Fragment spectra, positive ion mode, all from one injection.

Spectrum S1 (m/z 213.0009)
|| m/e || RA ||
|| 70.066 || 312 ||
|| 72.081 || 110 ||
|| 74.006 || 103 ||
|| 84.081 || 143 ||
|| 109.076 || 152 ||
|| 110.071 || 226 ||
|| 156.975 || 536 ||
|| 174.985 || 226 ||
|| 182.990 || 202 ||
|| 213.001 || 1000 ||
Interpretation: Mass differences fit CH2O to 182.990. RT = 23 s

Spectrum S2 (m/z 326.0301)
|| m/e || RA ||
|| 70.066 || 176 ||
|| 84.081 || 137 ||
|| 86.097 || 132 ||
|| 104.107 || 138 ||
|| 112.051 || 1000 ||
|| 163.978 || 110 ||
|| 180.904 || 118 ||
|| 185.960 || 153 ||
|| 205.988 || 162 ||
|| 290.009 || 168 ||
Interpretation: Mass differences fit 2 H2O to 290.009, C6H10O5 to 163.978. Small ions: 112.051 C4H6N3O+, 104.107 C5H14NO+, 86.097 C5H12N+, 84.081 C5H10N+, 70.066 C4H8N+. Candidate ion formulas, none certain: C10H14Cl2N3O5+ (score 0.18, explains 88%). RT = 23 s

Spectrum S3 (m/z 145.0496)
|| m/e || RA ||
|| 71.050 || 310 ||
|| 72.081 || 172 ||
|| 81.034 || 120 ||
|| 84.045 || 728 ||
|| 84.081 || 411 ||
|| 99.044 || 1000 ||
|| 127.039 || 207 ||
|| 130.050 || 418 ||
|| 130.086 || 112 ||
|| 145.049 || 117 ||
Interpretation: Mass differences fit H2O to 127.039, CH2O2 to 99.044, CH2O2 + H2O to 81.034, C2H2O3 to 71.050. Small ions: 99.044 C5H7O2+, 84.045 C4H6NO+, 81.034 C5H5O+, 71.050 C4H7O+. RT = 23 s

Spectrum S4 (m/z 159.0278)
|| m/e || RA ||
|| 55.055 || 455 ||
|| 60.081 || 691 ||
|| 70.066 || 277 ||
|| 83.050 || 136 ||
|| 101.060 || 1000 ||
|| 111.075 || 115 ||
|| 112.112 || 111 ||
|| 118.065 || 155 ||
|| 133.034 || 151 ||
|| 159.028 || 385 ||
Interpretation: Small ions: 83.050 C5H7O+, 55.055 C4H7+. RT = 23 s

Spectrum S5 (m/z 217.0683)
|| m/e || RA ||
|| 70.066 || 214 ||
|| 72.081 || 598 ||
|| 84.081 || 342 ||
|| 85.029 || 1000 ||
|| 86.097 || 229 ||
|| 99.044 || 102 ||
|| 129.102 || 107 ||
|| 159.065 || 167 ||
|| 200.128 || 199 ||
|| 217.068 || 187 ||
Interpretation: Small ions: 70.066 C4H8N+. RT = 24 s

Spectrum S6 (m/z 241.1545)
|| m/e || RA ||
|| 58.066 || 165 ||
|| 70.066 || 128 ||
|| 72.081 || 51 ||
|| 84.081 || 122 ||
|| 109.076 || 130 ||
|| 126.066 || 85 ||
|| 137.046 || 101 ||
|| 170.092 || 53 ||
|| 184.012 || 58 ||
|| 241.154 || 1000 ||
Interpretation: Tentative composition C12H21N2O3+. This scan alone may not settle the call. Confidence 0.83. RT = 24 s.
Peaks: 58.066 C3H8N+ (C9H13NO3 lost) | 70.066 C4H8N+ (C8H13NO3 lost) | 72.081 C4H10N+ (C8H11NO3 lost) | 84.081 C5H10N+ (C7H11NO3 lost) | 109.076 C6H9N2+ (C6H12O3 lost) | 241.154 precursor

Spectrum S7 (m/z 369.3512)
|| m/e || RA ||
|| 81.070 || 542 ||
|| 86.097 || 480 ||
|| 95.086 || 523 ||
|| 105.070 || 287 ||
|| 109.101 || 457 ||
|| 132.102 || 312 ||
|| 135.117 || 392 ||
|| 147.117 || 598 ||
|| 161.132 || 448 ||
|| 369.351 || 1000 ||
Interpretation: Small ions: 161.132 C12H17+, 147.117 C11H15+, 135.117 C10H15+, 109.101 C8H13+, 105.070 C8H9+, 95.086 C7H11+, 86.097 C5H12N+, 81.070 C6H9+. RT = 24 s

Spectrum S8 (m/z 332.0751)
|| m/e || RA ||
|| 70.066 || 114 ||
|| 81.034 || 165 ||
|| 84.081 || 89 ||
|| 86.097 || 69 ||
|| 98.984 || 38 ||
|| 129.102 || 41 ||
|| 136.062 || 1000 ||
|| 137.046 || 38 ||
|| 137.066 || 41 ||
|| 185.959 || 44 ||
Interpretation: [M+H]+ of C10H14N5O6P, probably Deoxyadenosine monophosphate, Nc1ncnc2c1ncn2C1CC(O)C(COP(=O)(O)O)O1. Confidence 0.84. RT = 25 s.
Candidates for C10H14N5O6P [M+H]+, with the chance of each: Deoxyadenosine monophosphate, Nc1ncnc2c1ncn2C1CC(O)C(COP(=O)(O)O)O1: 0.84 | not listed: 0.16
Peaks: 70.066 C4H8N+ | 81.034 C5H5O+ | 84.081 C5H10N+ | 86.097 C5H12N+ | 129.102 C6H13N2O+ | 136.062 C5H6N5+ protonated adenine

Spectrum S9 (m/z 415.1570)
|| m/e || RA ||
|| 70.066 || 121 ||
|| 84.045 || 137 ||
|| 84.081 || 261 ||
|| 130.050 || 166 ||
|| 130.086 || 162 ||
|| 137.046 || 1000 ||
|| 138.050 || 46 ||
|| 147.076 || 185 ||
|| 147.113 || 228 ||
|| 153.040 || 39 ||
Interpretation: Small ions: 147.113 C6H15N2O2+, 147.076 C5H11N2O3+, 130.050 C5H8NO3+, 84.081 C5H10N+, 84.045 C4H6NO+, 70.066 C4H8N+. Candidate ion formulas, none certain: C15H23N6O8+ (score 0.27, explains 96%). RT = 25 s

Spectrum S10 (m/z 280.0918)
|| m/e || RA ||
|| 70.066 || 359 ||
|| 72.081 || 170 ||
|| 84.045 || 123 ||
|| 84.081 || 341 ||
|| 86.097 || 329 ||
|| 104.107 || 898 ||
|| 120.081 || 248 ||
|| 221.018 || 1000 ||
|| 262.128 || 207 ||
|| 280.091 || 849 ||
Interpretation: Tentatively Glycero-3-phosphocholine, C[N+](C)(C)CCOP(=O)([O-])OCC(O)CO (C8H20NO6P, [M+Na]+). Confidence 0.50. RT = 25 s.
Candidates for C8H20NO6P [M+Na]+, with the chance of each: Glycero-3-phosphocholine, C[N+](C)(C)CCOP(=O)([O-])OCC(O)CO: 0.50 | beta-glycerylphosphocholine, C[N+](C)(C)CCOP(=O)([O-])OC(CO)CO: 0.05 | not listed: 0.45
Peaks: 70.066 C4H8N+ | 72.081 C4H10N+ | 84.045 C4H6NO+ (C4H14NaO5P lost) | 84.081 C5H10N+ (C3H10NaO6P lost) | 86.097 C5H12N+ (C3H8NaO6P lost) | 104.107 C5H14NO+ (C3H6NaO5P lost) | 120.081 C8H10N+ (H10NaO6P lost) | 221.018 C5H11NaO6P+ (C3H9N lost) | 280.091 precursor

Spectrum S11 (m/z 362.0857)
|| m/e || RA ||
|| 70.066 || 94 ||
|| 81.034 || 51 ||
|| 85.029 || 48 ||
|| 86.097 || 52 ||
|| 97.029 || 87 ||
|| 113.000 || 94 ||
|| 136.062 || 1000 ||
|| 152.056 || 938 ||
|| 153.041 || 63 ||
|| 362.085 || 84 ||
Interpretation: Ion C11H17N5O7P+, likely [M+H]+ of C11H16N5O7P; structure open. Confidence 0.93. RT = 27 s.
Candidates for C11H16N5O7P [M+H]+, with the chance of each: COP(=O)(O)OCC1OC(n2cnc3c(N)ncnc32)C(O)C1O: 0.30 | 2'-O-methyladenosine 5'-monophosphate, COC1C(O)C(COP(=O)(O)O)OC1n1cnc2c(N)ncnc21: 0.06 | not listed: 0.64
Peaks: 70.066 C4H8N+ | 81.034 C5H5O+ | 85.029 C4H5O2+ | 86.097 C5H12N+ | 97.029 C5H5O2+ | 113.000 CH6O4P+ | 362.085 precursor

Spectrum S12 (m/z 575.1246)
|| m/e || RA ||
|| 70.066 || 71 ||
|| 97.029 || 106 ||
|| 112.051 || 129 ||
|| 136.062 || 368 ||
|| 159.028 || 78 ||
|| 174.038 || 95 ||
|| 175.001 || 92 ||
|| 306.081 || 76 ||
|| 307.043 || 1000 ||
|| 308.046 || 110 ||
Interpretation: Small ions: 112.051 C4H6N3O+, 97.029 C5H5O2+, 70.066 C4H8N+. Candidate ion formulas, none certain: C16H29N6O13P2+ (score 0.41, explains 100%). RT = 27 s

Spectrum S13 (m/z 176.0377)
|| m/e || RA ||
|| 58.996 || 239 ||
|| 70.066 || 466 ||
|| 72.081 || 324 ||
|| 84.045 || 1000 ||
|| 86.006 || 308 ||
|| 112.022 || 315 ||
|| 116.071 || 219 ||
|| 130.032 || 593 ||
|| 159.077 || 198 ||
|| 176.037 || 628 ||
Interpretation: Composition C6H10NO3S+; not identified further. Class: Carboxylic acids and derivatives. This scan alone may not settle the call. Confidence 0.93. RT = 27 s.
Peaks: 58.996 C2H3S+ (C4H7NO3 lost) | 70.066 C4H8N+ (C2H2O3S lost) | 72.081 C4H10N+ (C2O3S lost) | 84.045 C4H6NO+ (C2H4O2S lost) | 86.006 C3H4NS+ (C3H6O3 lost) | 112.022 C5H6NS+ (CH2O2 + H2O lost) | 116.071 C5H10NO2+ (COS lost) | 130.032 C5H8NOS+ (CH2O2 lost) | 176.037 precursor

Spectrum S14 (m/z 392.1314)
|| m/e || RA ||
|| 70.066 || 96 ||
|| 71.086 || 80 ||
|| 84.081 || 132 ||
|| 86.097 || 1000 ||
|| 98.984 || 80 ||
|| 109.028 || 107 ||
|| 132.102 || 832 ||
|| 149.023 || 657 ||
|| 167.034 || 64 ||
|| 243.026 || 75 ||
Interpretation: Small ions: 86.097 C5H12N+, 84.081 C5H10N+, 71.086 C5H11+, 70.066 C4H8N+. Candidate ion formulas, none certain: C17H23NNaO8+ (score 0.16, explains 87%); C14H27KNO9+ (score 0.15, explains 87%). RT = 28 s

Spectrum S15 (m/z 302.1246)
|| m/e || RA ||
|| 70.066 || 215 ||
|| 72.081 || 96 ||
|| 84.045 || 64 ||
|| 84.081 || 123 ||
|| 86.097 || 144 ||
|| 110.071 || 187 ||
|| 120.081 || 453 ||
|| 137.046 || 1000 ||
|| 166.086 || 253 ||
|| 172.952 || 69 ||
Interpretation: Candidate ion formulas, none certain: C14H16N5O3+ (score 0.54, explains 79%); C14H24NO2S2+ (score 0.14, explains 71%). If right, neutral C14H15N5O3, [M+H]+. Assuming C14H16N5O3+: peaks explained: 166.086 C9H12NO2+, 137.046 C5H5N4O+, 120.081 C8H10N+, 110.071 C5H8N3+, 84.081 C5H10N+, 84.045 C4H6NO+, 72.081 C4H10N+, 70.066 C4H8N+. RT = 28 s

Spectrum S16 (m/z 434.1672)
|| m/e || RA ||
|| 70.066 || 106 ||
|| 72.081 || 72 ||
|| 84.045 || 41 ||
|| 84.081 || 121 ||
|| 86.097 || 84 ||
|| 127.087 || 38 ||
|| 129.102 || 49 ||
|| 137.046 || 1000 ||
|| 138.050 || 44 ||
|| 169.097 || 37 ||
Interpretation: Small ions: 86.097 C5H12N+, 84.081 C5H10N+, 72.081 C4H10N+, 70.066 C4H8N+. RT = 29 s

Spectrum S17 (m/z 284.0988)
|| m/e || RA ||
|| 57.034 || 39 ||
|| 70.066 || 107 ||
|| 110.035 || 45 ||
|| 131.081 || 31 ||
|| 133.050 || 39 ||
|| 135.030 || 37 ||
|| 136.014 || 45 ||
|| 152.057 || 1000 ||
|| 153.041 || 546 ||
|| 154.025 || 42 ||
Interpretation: Tentatively Guanosine, Nc1nc2c(ncn2C2OC(CO)C(O)C2O)c(=O)[nH]1 (C10H13N5O5, [M+H]+). Class: Purine nucleosides. Confidence 0.64. RT = 29 s.
Candidates for C10H13N5O5 [M+H]+, with the chance of each: Guanosine, Nc1nc2c(ncn2C2OC(CO)C(O)C2O)c(=O)[nH]1: 0.64 | not listed: 0.36
Peaks: 70.066 C4H8N+ | 110.035 C4H4N3O+ (C6H10N2O4 lost) | 152.057 C5H6N5O+ (C5H8O4 lost) | 153.041 C5H5N4O2+ (C5H9NO3 lost) | 154.025 C5H4N3O3+ (C5H10N2O2 lost)

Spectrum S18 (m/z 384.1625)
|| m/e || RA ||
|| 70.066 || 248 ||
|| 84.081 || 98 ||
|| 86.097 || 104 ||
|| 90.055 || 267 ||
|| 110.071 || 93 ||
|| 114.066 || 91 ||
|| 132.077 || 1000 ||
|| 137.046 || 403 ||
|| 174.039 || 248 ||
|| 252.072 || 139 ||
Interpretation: Small ions: 114.066 C4H8N3O+, 110.071 C5H8N3+, 90.055 C3H8NO2+, 86.097 C5H12N+, 84.081 C5H10N+, 70.066 C4H8N+. RT = 30 s

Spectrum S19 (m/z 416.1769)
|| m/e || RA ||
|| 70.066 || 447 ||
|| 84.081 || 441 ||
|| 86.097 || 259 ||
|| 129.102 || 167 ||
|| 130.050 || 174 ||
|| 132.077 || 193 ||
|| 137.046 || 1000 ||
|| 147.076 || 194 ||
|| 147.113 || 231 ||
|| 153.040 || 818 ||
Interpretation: Small ions: 147.113 C6H15N2O2+, 147.076 C5H11N2O3+, 130.050 C5H8NO3+, 86.097 C5H12N+, 84.081 C5H10N+, 70.066 C4H8N+. Candidate ion formulas, none certain: C16H26N5O8+ (score 0.17, explains 97%). RT = 30 s

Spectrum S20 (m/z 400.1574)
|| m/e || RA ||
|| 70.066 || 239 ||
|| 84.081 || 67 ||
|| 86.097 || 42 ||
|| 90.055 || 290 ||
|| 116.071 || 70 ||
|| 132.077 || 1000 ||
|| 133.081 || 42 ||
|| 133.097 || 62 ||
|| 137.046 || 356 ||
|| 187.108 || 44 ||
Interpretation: Tentative composition C16H27NNaO9+. Another ion of the same compound would help confirm this. RT = 30 s

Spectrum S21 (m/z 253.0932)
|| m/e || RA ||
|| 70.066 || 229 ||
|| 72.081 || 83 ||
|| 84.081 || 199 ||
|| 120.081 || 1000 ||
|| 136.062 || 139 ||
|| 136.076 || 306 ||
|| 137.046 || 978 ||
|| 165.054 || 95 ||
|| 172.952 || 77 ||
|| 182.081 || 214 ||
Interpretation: Tentatively Deoxyinosine, O=c1[nH]cnc2c1ncn2C1CC(O)C(CO)O1 or a related isomer (C10H12N4O4, [M+H]+). Confidence 0.63. RT = 30 s.
Candidates for C10H12N4O4 [M+H]+, with the chance of each: Deoxyinosine, O=c1[nH]cnc2c1ncn2C1CC(O)C(CO)O1: 0.13 | not listed: 0.87
Peaks: 70.066 C4H8N+ (C6H5N3O4 lost) | 72.081 C4H10N+ (C6H3N3O4 lost) | 84.081 C5H10N+ (C5H3N3O4 lost) | 120.081 C8H10N+ (C2H3N3O4 lost) | 136.076 C8H10NO+ (C2H3N3O3 lost) | 137.046 C5H5N4O+ (C5H8O3 lost) | 182.081 C9H12NO3+ (CHN3O lost)

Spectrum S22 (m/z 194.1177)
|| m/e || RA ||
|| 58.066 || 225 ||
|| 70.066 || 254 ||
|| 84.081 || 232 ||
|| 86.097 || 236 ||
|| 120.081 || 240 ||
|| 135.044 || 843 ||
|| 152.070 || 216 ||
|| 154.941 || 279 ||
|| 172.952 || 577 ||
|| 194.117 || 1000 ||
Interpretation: Ion C11H16NO2+, likely [M+H]+ of C11H15NO2; structure open. Confidence 0.84. RT = 30 s.
Candidates, with the chance of each: isoproterenol, CC(C)NCC(O)c1ccc(O)c(O)c1 as [M+H-H2O]+: 0.12 | 2-hydroxy-1-phenyl-2-(propan-2-ylamino)ethanone, CC(C)NC(O)C(=O)c1ccccc1 as [M+H]+: 0.03 | not listed: 0.85
Peaks: 58.066 C3H8N+ (C8H8O2 lost) | 70.066 C4H8N+ (C7H8O2 lost) | 84.081 C5H10N+ (C6H6O2 lost) | 86.097 C5H12N+ (C6H4O2 lost) | 120.081 C8H10N+ (C3H6O2 lost) | 135.044 C8H7O2+ (C3H9N lost) | 152.070 C8H10NO2+ (C3H6 lost) | 194.117 precursor

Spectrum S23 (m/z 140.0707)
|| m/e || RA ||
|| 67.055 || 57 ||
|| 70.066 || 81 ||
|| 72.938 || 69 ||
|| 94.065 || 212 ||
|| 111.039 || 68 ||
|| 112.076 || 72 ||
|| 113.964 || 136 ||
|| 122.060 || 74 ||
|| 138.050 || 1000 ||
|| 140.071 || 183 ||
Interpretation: Tentative composition C7H10NO2+. This scan alone may not settle the call. Some main peaks are unassigned, so the spectrum may be mixed. RT = 30 s

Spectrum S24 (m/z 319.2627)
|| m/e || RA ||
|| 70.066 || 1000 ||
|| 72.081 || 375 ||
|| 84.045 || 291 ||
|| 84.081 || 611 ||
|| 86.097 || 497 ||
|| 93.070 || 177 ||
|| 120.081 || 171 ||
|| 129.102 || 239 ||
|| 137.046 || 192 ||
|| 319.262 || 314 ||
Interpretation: Small ions: 93.070 C7H9+, 86.097 C5H12N+, 84.081 C5H10N+, 84.045 C4H6NO+, 72.081 C4H10N+, 70.066 C4H8N+. RT = 31 s

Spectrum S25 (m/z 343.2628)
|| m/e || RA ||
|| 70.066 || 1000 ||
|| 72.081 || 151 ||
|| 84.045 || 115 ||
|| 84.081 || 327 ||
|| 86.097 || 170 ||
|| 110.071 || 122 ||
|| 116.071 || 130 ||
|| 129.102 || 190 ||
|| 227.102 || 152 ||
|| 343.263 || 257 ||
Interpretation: Small ions: 116.071 C5H10NO2+, 110.071 C5H8N3+, 86.097 C5H12N+, 84.081 C5H10N+, 84.045 C4H6NO+, 72.081 C4H10N+, 70.066 C4H8N+. RT = 31 s

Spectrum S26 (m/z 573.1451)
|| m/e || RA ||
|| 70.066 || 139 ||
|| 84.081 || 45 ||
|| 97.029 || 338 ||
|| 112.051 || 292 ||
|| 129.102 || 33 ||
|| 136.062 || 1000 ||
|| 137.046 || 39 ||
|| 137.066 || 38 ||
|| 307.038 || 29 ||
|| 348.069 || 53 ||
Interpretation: Tentatively Nc1ccn(C2OC(CO)C(O)C2OP(=O)(O)OCC2OC(n3cnc4c(N)ncnc43)C(O)C2O)c(=O)n1 or a related isomer (C19H25N8O11P, [M+H]+). Confidence 0.53. RT = 31 s.
Candidates for C19H25N8O11P [M+H]+, with the chance of each: Nc1ccn(C2OC(COP(=O)(O)OC3C(CO)OC(n4cnc5c(N)ncnc54)C3O)C(O)C2O)c(=O)n1: 0.30 | Nc1ccn(C2OC(CO)C(O)C2OP(=O)(O)OCC2OC(n3cnc4c(N)ncnc43)C(O)C2O)c(=O)n1: 0.14 | CpA, Nc1ccn(C2OC(CO)C(OP(=O)(O)OCC3OC(n4cnc5c(N)ncnc54)C(O)C3O)C2O)c(=O)n1: 0.12 | Nc1ccn(C2OC(COP(=O)(O)OC3C(O)C(CO)OC3n3cnc4c(N)ncnc43)C(O)C2O)c(=O)n1: 0.07 | not listed: 0.37
Peaks: 70.066 C4H8N+ | 84.081 C5H10N+ | 97.029 C5H5O2+ | 112.051 C4H6N3O+

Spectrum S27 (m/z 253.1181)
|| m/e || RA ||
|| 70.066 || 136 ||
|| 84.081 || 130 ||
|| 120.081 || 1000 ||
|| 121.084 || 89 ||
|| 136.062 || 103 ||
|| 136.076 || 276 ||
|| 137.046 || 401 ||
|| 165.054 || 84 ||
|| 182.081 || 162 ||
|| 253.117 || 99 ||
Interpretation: Tentatively H-Phe-Ser-OH, NC(Cc1ccccc1)C(=O)NC(CO)C(=O)O or a related isomer (C12H16N2O4, [M+H]+). Class: Carboxylic acids and derivatives. Confidence 0.52. RT = 32 s.
Candidates for C12H16N2O4 [M+H]+, with the chance of each: H-Phe-Ser-OH, NC(Cc1ccccc1)C(=O)NC(CO)C(=O)O: 0.40 | CC(N)C(=O)NC(Cc1ccc(O)cc1)C(=O)O: 0.07 | not listed: 0.53
Peaks: 70.066 C4H8N+ (C8H9NO4 lost) | 84.081 C5H10N+ (C7H7NO4 lost) | 120.081 C8H10N+ (C4H7NO4 lost) | 136.076 C8H10NO+ (C4H7NO3 lost) | 165.054 C9H9O3+ (C3H8N2O lost) | 182.081 C9H12NO3+ (C3H5NO lost) | 253.117 precursor

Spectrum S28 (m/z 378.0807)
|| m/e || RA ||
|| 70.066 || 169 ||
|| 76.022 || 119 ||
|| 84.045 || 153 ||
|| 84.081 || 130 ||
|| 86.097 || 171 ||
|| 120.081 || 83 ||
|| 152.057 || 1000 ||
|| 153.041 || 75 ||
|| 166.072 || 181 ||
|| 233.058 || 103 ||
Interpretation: Tentative composition C11H17N5O8P+. Confidence 0.69. RT = 33 s.
Candidates for C11H16N5O8P [M+H]+, with the chance of each: COP(=O)(O)OCC1OC(n2cnc3c(=O)[nH]c(N)nc32)C(O)C1O: 0.08 | COP(=O)(O)OC1C(CO)OC(n2cnc3c(=O)[nH]c(N)nc32)C1O: 0.04 | not listed: 0.88
Peaks: 70.066 C4H8N+ | 84.045 C4H6NO+ | 84.081 C5H10N+ | 86.097 C5H12N+ | 120.081 C8H10N+ | 153.041 C5H5N4O2+ | 166.072 C6H8N5O+

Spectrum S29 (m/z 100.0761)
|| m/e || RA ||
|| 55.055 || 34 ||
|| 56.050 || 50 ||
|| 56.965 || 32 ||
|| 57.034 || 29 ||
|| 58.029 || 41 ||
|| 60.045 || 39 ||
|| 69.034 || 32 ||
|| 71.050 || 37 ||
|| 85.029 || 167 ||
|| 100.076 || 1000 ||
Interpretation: Composition C5H10NO+; not identified further. Confidence 0.92. RT = 33 s.
Peaks: 55.055 C4H7+ (CH3NO lost) | 56.050 C3H6N+ (C2H4O lost) | 57.034 C3H5O+ (C2H5N lost) | 58.029 C2H4NO+ (C3H6 lost) | 60.045 C2H6NO+ (C3H4 lost) | 69.034 C4H5O+ (CH5N lost) | 71.050 C4H7O+ (CH3N lost) | 100.076 precursor

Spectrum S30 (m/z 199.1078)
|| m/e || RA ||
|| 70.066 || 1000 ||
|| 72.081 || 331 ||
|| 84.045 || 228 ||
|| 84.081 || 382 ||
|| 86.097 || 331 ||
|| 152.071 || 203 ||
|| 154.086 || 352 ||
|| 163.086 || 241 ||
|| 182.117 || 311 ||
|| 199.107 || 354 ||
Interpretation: Tentative composition C9H15N2O3+. Confidence 0.87. RT = 33 s.
Peaks: 70.066 C4H8N+ (C5H7NO3 lost) | 72.081 C4H10N+ (C5H5NO3 lost) | 84.045 C4H6NO+ (C5H9NO2 lost) | 84.081 C5H10N+ (C4H5NO3 lost) | 86.097 C5H12N+ (C4H3NO3 lost) | 152.071 C8H10NO2+ (CH5NO lost) | 154.086 C8H12NO2+ (CH3NO lost) | 163.086 C9H11N2O+ (2 H2O lost) | 199.107 precursor

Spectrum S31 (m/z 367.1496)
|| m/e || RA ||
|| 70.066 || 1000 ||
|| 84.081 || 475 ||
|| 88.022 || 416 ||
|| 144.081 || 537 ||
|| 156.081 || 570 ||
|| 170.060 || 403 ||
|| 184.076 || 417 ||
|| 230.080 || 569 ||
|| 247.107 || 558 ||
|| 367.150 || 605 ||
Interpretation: Candidate ion formulas, none certain: C17H23N2O7+ (score 0.77, explains 91%); C18H27N2O2S2+ (score 0.10, explains 96%). If right, neutral C17H22N2O7, [M+H]+. Assuming C17H23N2O7+: fragment formulas: 247.107 C13H15N2O3+, 230.080 C13H12NO3+, 184.076 C12H10NO+, 170.060 C11H8NO+, 156.081 C11H10N+, 144.081 C10H10N+, 84.081 C5H10N+, 70.066 C4H8N+. RT = 34 s

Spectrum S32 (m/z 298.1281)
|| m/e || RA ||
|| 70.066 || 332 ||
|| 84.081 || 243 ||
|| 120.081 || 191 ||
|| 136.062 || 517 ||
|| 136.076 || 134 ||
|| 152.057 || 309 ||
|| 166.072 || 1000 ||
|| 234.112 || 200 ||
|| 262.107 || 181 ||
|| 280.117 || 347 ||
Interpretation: Ion C14H20NO6+, likely [M+H]+ of C14H19NO6; structure open. This scan alone may not settle the call. Confidence 0.90. RT = 34 s.
Candidates for C14H19NO6 [M+H]+, with the chance of each: O=C(O)C(Cc1ccccc1)NCC(=O)C(O)C(O)CO: 0.16 | O=C(O)C(Cc1ccccc1)NCC1(O)OCC(O)C1O: 0.12 | not listed: 0.72
Peaks: 70.066 C4H8N+ | 84.081 C5H10N+ | 120.081 C8H10N+ (C6H10O6 lost) | 136.062 C4H10NO4+ (C10H10O2 lost) | 136.076 C8H10NO+ (C6H10O5 lost) | 152.057 C4H10NO5+ (C10H10O lost) | 166.072 C5H12NO5+ (C9H8O lost) | 234.112 C13H16NO3+ (CH2O2 + H2O lost) | 262.107 C14H16NO4+ (2 H2O lost) | 280.117 C14H18NO5+ (H2O lost)

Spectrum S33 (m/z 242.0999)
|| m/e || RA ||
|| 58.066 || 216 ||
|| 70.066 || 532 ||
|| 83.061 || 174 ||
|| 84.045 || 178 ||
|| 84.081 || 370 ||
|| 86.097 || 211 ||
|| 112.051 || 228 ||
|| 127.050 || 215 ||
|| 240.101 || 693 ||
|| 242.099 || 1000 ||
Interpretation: Tentative composition C9H17NNaO5+. Confidence 0.71. RT = 35 s.
Candidates for C9H17NO5 [M+Na]+, with the chance of each: pantothenic acid, CC(C)(CO)C(O)C(=O)NCCC(=O)O: 0.17 | not listed: 0.83
Peaks: 58.066 C3H8N+ (C6H9NaO5 lost) | 70.066 C4H8N+ (C5H9NaO5 lost) | 84.045 C4H6NO+ (C5H11NaO4 lost) | 84.081 C5H10N+ (C4H7NaO5 lost) | 86.097 C5H12N+ (C4H5NaO5 lost) | 242.099 precursor

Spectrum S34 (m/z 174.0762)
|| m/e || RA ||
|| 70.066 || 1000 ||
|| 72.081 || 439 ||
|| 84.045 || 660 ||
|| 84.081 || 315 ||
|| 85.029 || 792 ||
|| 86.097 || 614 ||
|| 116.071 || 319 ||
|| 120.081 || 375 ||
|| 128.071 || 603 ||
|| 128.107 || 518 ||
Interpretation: Composition C7H12NO4+; not identified further. This scan alone may not settle the call. Confidence 0.92. RT = 35 s.
Peaks: 70.066 C4H8N+ (C3H4O4 lost) | 72.081 C4H10N+ (C3H2O4 lost) | 84.045 C4H6NO+ (C3H6O3 lost) | 84.081 C5H10N+ (C2H2O4 lost) | 85.029 C4H5O2+ (C3H7NO2 lost) | 86.097 C5H12N+ (C2O4 lost) | 116.071 C5H10NO2+ (C2H2O2 lost) | 128.071 C6H10NO2+ (CH2O2 lost)

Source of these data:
Source: Mus musculus
Acquired on: Q Exactive Plus
Preparation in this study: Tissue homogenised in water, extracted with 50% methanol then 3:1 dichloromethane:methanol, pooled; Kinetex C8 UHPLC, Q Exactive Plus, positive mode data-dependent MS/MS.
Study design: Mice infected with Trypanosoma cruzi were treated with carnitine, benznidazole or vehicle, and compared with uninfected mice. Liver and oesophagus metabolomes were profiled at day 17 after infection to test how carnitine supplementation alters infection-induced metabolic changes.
Sample metadata: strain: C3H/HeJ; method: C8 column, positive mode, Q Exactive Plus; time: 17 days after infection; treatment: infected, vehicle (water); health: acute Chagas disease; material: oesophagus
Dataset: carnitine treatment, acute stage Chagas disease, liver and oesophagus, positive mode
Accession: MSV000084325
